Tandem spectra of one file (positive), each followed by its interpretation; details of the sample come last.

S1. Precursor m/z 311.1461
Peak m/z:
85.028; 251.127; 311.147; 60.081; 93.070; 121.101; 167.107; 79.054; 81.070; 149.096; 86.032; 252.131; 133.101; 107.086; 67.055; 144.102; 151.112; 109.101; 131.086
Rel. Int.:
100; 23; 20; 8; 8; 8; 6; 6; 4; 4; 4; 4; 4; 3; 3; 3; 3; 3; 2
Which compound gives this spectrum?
C14H24NaO6+; most likely C14H24O6 as [M+Na]+. No structure assigned. Confidence 0.78. RT = 4.4 min.
Annotated peaks: 311.147 = precursor; 251.127 = C14H19O4+ (H5NaO2 lost); 167.107 = C10H15O2+; 149.096 = C10H13O+; 121.101 = C9H13+; 93.070 = C7H9+; 85.028 = C4H5O2+; 81.070 = C6H9+; 79.054 = C6H7+

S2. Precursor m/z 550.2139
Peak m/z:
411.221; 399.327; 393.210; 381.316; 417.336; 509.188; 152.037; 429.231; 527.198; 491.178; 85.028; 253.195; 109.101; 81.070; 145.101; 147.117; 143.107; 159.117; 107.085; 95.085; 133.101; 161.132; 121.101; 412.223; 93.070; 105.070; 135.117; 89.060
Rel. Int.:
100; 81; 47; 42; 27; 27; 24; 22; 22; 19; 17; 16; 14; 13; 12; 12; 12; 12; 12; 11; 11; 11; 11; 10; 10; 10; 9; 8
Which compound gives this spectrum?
Small ions: 161.132 C12H17+, 159.117 C12H15+, 147.117 C11H15+, 145.101 C11H13+, 143.107 C8H15O2+, 135.117 C10H15+, 121.101 C9H13+, 109.101 C8H13+, 107.085 C8H11+, 105.070 C8H9+, 95.085 C7H11+, 93.070 C7H9+, 89.060 C4H9O2+, 85.028 C4H5O2+, 81.070 C6H9+. Formula: undetermined. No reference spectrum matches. RT = 4.4 min

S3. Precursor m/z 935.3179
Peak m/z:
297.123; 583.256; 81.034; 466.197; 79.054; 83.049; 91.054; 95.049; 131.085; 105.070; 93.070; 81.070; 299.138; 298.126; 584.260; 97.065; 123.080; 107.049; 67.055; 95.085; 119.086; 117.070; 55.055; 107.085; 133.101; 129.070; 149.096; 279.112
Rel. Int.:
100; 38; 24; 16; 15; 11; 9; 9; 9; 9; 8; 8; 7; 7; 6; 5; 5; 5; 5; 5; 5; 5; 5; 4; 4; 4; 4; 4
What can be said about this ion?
Small ions: 131.085 C10H11+, 123.080 C8H11O+, 119.086 C9H11+, 107.049 C7H7O+, 105.070 C8H9+, 97.065 C6H9O+, 95.085 C7H11+, 95.049 C6H7O+, 93.070 C7H9+, 91.054 C7H7+, 83.049 C5H7O+, 81.070 C6H9+, 81.034 C5H5O+, 79.054 C6H7+, 67.055 C5H7+. Formula: undetermined. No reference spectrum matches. RT = 4.4 min

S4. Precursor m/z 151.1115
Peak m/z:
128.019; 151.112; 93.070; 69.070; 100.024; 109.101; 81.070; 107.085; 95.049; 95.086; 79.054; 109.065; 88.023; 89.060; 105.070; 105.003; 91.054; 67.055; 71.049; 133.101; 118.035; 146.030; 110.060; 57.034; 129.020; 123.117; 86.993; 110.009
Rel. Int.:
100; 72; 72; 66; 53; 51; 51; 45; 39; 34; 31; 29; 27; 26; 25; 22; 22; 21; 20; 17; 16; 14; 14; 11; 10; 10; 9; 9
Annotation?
The ion is C10H15O+. Confidence 1.00. RT = 4.4 min.
Annotated peaks: 151.112 = precursor; 123.117 = C9H15+ (CO lost); 109.101 = C8H13+ (C2H2O lost); 109.065 = C7H9O+ (C3H6 lost); 107.085 = C8H11+ (C2H4O lost); 105.070 = C8H9+ (C2H6O lost); 95.086 = C7H11+ (C3H4O lost); 95.049 = C6H7O+ (C4H8 lost); 93.070 = C7H9+ (C3H6O lost); 91.054 = C7H7+ (C3H8O lost); 81.070 = C6H9+ (C4H6O lost); 79.054 = C6H7+ (C4H8O lost); 71.049 = C4H7O+ (C6H8 lost); 69.070 = C5H9+ (C5H6O lost); 67.055 = C5H7+ (C5H8O lost); 57.034 = C3H5O+ (C7H10 lost)

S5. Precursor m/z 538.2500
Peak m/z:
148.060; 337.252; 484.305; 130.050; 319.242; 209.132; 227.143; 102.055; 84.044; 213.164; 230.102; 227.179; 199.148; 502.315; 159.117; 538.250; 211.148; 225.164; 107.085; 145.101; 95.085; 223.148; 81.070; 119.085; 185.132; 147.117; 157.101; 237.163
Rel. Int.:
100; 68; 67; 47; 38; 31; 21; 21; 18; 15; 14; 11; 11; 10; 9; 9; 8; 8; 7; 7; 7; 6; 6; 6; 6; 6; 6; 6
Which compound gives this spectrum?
Small ions: 159.117 C12H15+, 157.101 C12H13+, 147.117 C11H15+, 145.101 C11H13+, 130.050 C5H8NO3+, 119.085 C9H11+, 107.085 C8H11+, 102.055 C4H8NO2+, 95.085 C7H11+, 84.044 C4H6NO+, 81.070 C6H9+. Commonly read as 84.044 (glutamate or glutamine fragment), though other structures fit. Formula: undetermined. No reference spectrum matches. RT = 4.4 min

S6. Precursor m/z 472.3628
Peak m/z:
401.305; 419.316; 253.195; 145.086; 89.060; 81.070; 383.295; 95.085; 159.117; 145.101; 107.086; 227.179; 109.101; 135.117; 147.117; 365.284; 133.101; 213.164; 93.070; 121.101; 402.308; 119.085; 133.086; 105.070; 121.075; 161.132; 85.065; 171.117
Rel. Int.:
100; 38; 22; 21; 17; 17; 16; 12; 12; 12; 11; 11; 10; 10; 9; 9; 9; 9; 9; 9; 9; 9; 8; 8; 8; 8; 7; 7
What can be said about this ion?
C26H50NO6+; most likely C26H46O6 as [M+NH4]+. No structure assigned. Confidence 0.88. RT = 4.4 min.
Annotated peaks: 419.316 = C26H43O4+ (2 H2O + NH3 lost); 401.305 = C26H41O3+ (H9NO3 lost); 383.295 = C26H39O2+ (H11NO4 lost); 253.195 = C19H25+; 227.179 = C17H23+; 213.164 = C16H21+; 171.117 = C13H15+; 161.132 = C12H17+; 159.117 = C12H15+; 147.117 = C11H15+; 145.101 = C11H13+; 145.086 = C7H13O3+; 135.117 = C10H15+; 121.101 = C9H13+; 119.085 = C9H11+; 109.101 = C8H13+; 107.086 = C8H11+; 105.070 = C8H9+; 95.085 = C7H11+; 93.070 = C7H9+; 85.065 = C5H9O+; 81.070 = C6H9+
Ranked candidates for C26H46O6 [M+NH4]+: 27-Norcholestanehexol, CC(CCC(O)C(O)CO)C1CCC2C3C(O)CC4CC(O)CCC4(C)C3CC(O)C12C: 0.44; none of these: 0.56

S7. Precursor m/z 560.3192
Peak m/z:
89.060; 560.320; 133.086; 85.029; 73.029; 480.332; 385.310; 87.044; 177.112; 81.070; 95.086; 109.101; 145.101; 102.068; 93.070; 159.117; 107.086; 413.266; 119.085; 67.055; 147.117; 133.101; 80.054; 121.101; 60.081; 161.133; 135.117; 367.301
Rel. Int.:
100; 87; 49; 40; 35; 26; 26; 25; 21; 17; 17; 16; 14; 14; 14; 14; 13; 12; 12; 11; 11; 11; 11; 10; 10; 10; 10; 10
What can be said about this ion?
Small ions: 161.133 C12H17+, 159.117 C12H15+, 147.117 C11H15+, 145.101 C11H13+, 135.117 C10H15+, 121.101 C9H13+, 119.085 C9H11+, 109.101 C8H13+, 107.086 C8H11+, 95.086 C7H11+, 93.070 C7H9+, 89.060 C4H9O2+, 87.044 C4H7O2+, 85.029 C4H5O2+, 81.070 C6H9+, 73.029 C3H5O2+, 67.055 C5H7+, 60.081 C3H10N+. Commonly read as 89.060 (polyethylene glycol unit), 85.029 (the acylcarnitine marker), though other structures fit. Formula candidates: C29H47NNaO8+ 0.23. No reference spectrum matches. RT = 4.4 min

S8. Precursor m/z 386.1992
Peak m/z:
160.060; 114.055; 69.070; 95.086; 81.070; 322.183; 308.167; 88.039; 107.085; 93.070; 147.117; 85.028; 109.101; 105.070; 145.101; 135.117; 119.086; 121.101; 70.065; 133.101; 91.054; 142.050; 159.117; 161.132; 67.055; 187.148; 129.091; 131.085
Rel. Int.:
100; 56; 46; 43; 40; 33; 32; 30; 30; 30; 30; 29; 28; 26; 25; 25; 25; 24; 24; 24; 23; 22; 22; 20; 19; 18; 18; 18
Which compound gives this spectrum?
Best ion formula, uncertain: C19H32NO5S+. Confidence 0.81. RT = 4.4 min.
Annotated peaks: 322.183 = C18H28NO2S+ (CH2O2 + H2O lost); 308.167 = C17H26NO2S+ (C2H6O3 lost); 187.148 = C14H19+; 161.132 = C12H17+; 160.060 = C6H10NO4+; 159.117 = C12H15+; 147.117 = C11H15+; 145.101 = C11H13+; 142.050 = C6H8NO3+; 135.117 = C10H15+; 131.085 = C10H11+; 129.091 = C7H13O2+; 121.101 = C9H13+; 119.086 = C9H11+; 114.055 = C5H8NO2+; 109.101 = C8H13+; 107.085 = C8H11+; 105.070 = C8H9+; 95.086 = C7H11+; 93.070 = C7H9+; 91.054 = C7H7+; 88.039 = C3H6NO2+; 85.028 = C4H5O2+; 81.070 = C6H9+; 70.065 = C4H8N+; 69.070 = C5H9+; 67.055 = C5H7+

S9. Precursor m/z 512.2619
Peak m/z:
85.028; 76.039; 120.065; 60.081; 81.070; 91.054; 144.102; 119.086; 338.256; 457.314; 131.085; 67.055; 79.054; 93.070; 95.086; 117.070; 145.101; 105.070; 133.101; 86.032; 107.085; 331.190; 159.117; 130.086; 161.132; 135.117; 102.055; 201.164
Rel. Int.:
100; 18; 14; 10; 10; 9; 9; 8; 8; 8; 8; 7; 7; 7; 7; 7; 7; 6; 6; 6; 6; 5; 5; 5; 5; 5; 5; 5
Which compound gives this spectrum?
Best ion formula, uncertain: C27H39NNaO7+. This ion alone may not settle the call. Confidence 0.70. RT = 4.5 min.
Annotated peaks: 331.190 = C20H27O4+; 201.164 = C15H21+; 161.132 = C12H17+; 159.117 = C12H15+; 145.101 = C11H13+; 144.102 = C7H14NO2+; 135.117 = C10H15+; 131.085 = C10H11+; 130.086 = C6H12NO2+; 120.065 = C4H10NO3+; 119.086 = C9H11+; 117.070 = C9H9+; 107.085 = C8H11+; 105.070 = C8H9+; 102.055 = C4H8NO2+; 95.086 = C7H11+; 93.070 = C7H9+; 91.054 = C7H7+; 85.028 = C4H5O2+; 81.070 = C6H9+; 79.054 = C6H7+; 76.039 = C2H6NO2+; 67.055 = C5H7+; 60.081 = C3H10N+

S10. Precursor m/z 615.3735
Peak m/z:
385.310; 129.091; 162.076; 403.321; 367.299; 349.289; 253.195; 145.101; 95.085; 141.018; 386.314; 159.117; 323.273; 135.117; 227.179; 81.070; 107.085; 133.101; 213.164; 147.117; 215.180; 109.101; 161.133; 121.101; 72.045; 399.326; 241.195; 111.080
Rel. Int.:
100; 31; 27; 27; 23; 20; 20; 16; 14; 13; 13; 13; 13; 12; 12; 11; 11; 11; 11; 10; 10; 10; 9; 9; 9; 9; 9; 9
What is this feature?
C32H55O11+; most likely C32H54O11 as [M+H]+. No structure assigned. Confidence 0.79. RT = 4.5 min.
Annotated peaks: 403.321 = C26H43O3+; 399.326 = C27H43O2+; 385.310 = C26H41O2+; 323.273 = C24H35+; 253.195 = C19H25+; 241.195 = C18H25+; 227.179 = C17H23+; 215.180 = C16H23+; 213.164 = C16H21+; 161.133 = C12H17+; 159.117 = C12H15+; 147.117 = C11H15+; 145.101 = C11H13+; 141.018 = C6H5O4+; 135.117 = C10H15+; 129.091 = C7H13O2+; 121.101 = C9H13+; 111.080 = C7H11O+; 109.101 = C8H13+; 107.085 = C8H11+; 95.085 = C7H11+; 81.070 = C6H9+

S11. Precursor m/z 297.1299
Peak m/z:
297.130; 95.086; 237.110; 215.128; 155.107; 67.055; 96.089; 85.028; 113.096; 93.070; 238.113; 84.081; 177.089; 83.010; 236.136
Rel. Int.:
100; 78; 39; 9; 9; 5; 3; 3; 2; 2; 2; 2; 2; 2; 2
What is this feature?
C13H22NaO6+; most likely C13H22O6 as [M+Na]+. No structure assigned. Confidence 0.87. RT = 4.5 min.
Annotated peaks: 297.130 = precursor; 237.110 = C11H18NaO4+ (C2H4O2 lost); 215.128 = C11H19O4+ (C2H3NaO2 lost); 155.107 = C9H15O2+; 95.086 = C7H11+; 67.055 = C5H7+
Ranked candidates for C13H22O6 [M+Na]+: (3,5-diacetyloxy-2,4-dimethylpentyl) acetate, CC(=O)OCC(C)C(OC(C)=O)C(C)COC(C)=O: 0.05; 2,2-bis(acetyloxymethyl)pentyl acetate, CCCC(COC(C)=O)(COC(C)=O)COC(C)=O: 0.05; 4,7-diacetyloxyheptyl acetate, CC(=O)OCCCC(CCCOC(C)=O)OC(C)=O: 0.04; none of these: 0.86

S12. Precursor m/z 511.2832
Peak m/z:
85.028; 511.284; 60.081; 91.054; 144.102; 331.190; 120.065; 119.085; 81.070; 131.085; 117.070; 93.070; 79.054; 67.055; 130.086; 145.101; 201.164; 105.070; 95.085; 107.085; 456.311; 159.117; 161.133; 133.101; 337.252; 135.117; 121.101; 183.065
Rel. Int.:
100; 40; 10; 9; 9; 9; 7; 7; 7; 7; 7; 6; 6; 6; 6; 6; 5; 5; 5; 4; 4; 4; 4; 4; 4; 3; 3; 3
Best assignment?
Small ions: 145.101 C11H13+, 144.102 C7H14NO2+, 131.085 C10H11+, 130.086 C6H12NO2+, 120.065 C4H10NO3+, 119.085 C9H11+, 117.070 C9H9+, 105.070 C8H9+, 95.085 C7H11+, 93.070 C7H9+, 91.054 C7H7+, 85.028 C4H5O2+, 81.070 C6H9+, 79.054 C6H7+, 67.055 C5H7+, 60.081 C3H10N+. Commonly read as 85.028 (the acylcarnitine marker), though other structures fit. Formula candidates: C26H43N2O6S+ 0.47. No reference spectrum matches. RT = 4.5 min

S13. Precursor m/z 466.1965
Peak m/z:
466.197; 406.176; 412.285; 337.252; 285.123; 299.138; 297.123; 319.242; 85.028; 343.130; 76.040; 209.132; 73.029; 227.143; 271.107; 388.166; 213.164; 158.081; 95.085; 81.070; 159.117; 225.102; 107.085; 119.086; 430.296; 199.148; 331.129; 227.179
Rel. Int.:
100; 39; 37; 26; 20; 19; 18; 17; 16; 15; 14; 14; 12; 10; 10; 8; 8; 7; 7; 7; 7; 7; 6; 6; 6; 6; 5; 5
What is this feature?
Best ion formula, uncertain: C25H28N3O6+. Confidence 0.57. RT = 4.5 min.
Annotated peaks: 466.197 = precursor; 406.176 = C23H24N3O4+ (C2H4O2 lost); 388.166 = C23H22N3O3+ (C2H6O3 lost); 343.130 = C18H19N2O5+; 331.129 = C17H19N2O5+; 299.138 = C17H19N2O3+; 297.123 = C17H17N2O3+; 285.123 = C16H17N2O3+; 271.107 = C15H15N2O3+; 227.179 = C17H23+; 227.143 = C16H19O+; 225.102 = C14H13N2O+; 213.164 = C16H21+; 209.132 = C16H17+; 199.148 = C15H19+; 159.117 = C12H15+; 158.081 = C7H12NO3+; 119.086 = C9H11+; 107.085 = C8H11+; 95.085 = C7H11+; 85.028 = C4H5O2+; 81.070 = C6H9+; 76.040 = C2H6NO2+; 73.029 = C3H5O2+
Ranked candidates for C25H27N3O6 [M+H]+: Uroerythrin, C=CC1=C(C)C(=O)N=C1C=c1[nH]c(=Cc2[nH]c(O)c(C)c2CCC(=O)O)c(CCC(=O)O)c1C: 0.07; C=CC1=C(C)C(=Cc2[nH]c(C=C3NC(=O)C(C)=C3CCC(=O)O)c(CCC(=O)O)c2C)NC1=O: 0.05; C=CC1=C(C)C(=O)NC1=Cc1[nH]c(C=C2NC(=O)C(C)=C2CCC(=O)O)c(CCC(=O)O)c1C: 0.04; C=CC1=C(C)C(C=c2[nH]c(=Cc3[nH]c(O)c(C)c3CCC(=O)O)c(CCC(=O)O)c2C)=NC1=O: 0.04; none of these: 0.80

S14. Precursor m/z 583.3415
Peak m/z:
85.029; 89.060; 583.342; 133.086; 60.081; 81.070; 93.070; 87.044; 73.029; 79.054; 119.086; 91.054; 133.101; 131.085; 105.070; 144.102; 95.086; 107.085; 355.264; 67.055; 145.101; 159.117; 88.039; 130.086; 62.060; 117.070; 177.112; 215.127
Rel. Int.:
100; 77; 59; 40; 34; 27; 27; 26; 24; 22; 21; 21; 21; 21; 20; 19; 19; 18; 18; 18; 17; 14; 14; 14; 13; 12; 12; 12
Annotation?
Small ions: 159.117 C12H15+, 145.101 C11H13+, 144.102 C7H14NO2+, 131.085 C10H11+, 130.086 C6H12NO2+, 119.086 C9H11+, 117.070 C9H9+, 107.085 C8H11+, 105.070 C8H9+, 95.086 C7H11+, 93.070 C7H9+, 91.054 C7H7+, 89.060 C4H9O2+, 88.039 C3H6NO2+, 87.044 C4H7O2+, 85.029 C4H5O2+, 81.070 C6H9+, 79.054 C6H7+, 73.029 C3H5O2+, 67.055 C5H7+, 62.060 C2H8NO+, 60.081 C3H10N+. Commonly read as 91.054 (benzyl or tropylium), 89.060 (polyethylene glycol unit), 85.029 (the acylcarnitine marker), though other structures fit. Formula candidates: C30H51N2O7S+ 0.19. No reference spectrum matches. RT = 4.5 min

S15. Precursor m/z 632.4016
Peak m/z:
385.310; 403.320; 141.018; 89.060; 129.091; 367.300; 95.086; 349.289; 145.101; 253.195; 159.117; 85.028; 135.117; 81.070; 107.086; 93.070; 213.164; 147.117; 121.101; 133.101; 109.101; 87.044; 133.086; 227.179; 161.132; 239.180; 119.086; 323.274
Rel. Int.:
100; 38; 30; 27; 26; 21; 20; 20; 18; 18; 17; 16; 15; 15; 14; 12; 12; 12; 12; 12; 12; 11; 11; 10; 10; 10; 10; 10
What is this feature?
C32H58NO11+; most likely C32H54O11 as [M+NH4]+. No structure assigned. Class: Steroids and steroid derivatives. Confidence 0.91. RT = 4.5 min.
Annotated peaks: 403.320 = C26H43O3+; 323.274 = C24H35+; 253.195 = C19H25+; 239.180 = C18H23+; 227.179 = C17H23+; 213.164 = C16H21+; 161.132 = C12H17+; 159.117 = C12H15+; 147.117 = C11H15+; 145.101 = C11H13+; 141.018 = C6H5O4+; 135.117 = C10H15+; 129.091 = C7H13O2+; 121.101 = C9H13+; 119.086 = C9H11+; 109.101 = C8H13+; 107.086 = C8H11+; 95.086 = C7H11+; 93.070 = C7H9+; 89.060 = C4H9O2+; 87.044 = C4H7O2+; 85.028 = C4H5O2+; 81.070 = C6H9+

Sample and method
Organism or sample type: Homo sapiens
MS platform: Q Exactive
Study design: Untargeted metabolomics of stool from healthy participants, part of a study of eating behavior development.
Extract: ethanol-water (9:1)
Clinical group: healthy
Material: stool
Method: C18 RP-UHPLC, Q Exactive, positive mode
Study: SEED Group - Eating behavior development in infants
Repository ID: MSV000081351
